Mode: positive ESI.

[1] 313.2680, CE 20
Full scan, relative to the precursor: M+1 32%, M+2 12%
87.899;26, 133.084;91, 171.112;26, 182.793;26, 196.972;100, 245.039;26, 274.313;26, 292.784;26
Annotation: Ion formula probably C19H37O3+. This scan alone may not settle the call. Much of the strong signal is not assigned to this ion. Retention 28.5 min.

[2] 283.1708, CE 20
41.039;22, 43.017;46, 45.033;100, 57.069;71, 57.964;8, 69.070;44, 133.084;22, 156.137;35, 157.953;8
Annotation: Composition C12H27O7+; not identified further. This scan alone may not settle the call. The spectrum may be mixed. Retention 28.5 min.
Ranked candidates for C12H26O7 [M+H]+: Hexaethylene glycol, OCCOCCOCCOCCOCCOCCO (30%); other (70%)
Peak assignments: 41.039 C3H5+; 43.017 C2H3O+; 45.033 C2H5O+; 57.069 C4H9+; 69.070 C5H9+; 133.084 C6H13O3+ loss of C6H14O4

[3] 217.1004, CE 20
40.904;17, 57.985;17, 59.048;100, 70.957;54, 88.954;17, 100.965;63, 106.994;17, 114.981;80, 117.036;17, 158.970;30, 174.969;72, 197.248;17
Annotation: Likely inorganic or metal-containing ion. This scan alone may not settle the call. Retention 28.5 min.

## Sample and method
Organism or sample type: Homo sapiens
Mass spectrometer: Bruker TIMS tof MS
Extract: untreated raw urine
Material: urine
This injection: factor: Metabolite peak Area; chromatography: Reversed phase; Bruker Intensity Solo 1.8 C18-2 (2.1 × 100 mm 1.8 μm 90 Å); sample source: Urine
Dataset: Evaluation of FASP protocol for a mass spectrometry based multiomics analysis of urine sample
